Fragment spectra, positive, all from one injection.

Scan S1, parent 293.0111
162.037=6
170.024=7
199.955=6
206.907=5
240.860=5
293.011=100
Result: The ion is C9H10N4NaO2S2+. Another ion of the same compound would help confirm this. Retention time: 150 s.

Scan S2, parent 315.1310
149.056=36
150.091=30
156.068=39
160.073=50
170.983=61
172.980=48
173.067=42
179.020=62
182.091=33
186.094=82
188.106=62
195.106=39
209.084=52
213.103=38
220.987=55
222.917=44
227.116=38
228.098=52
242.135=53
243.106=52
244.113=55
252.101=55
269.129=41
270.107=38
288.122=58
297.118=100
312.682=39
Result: Best ion formula, uncertain: C17H19N2O4+. A better scan would help confirm this. Retention time: 204 s.

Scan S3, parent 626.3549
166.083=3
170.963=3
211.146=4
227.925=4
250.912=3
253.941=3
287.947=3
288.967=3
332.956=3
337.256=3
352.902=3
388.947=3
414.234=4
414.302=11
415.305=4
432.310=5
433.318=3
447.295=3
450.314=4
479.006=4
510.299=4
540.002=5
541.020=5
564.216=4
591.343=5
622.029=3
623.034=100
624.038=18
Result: Best ion formula, uncertain: C32H52NO11+. A better scan would help confirm this. Much of the strong signal is not assigned to this ion. Retention time: 206 s.

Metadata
Sample origin: Homo sapiens
MS platform: maXis
Preparation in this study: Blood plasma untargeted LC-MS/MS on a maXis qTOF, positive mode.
This injection: method: LC-MS/MS positive mode maXis; time: 480 min after dosing; clinical group: after antibiotics; material: blood plasma; treatment: probe drugs (omeprazole, dextromethorphan, caffeine, midazolam)
Project: INN - Drug Metabolism Blood
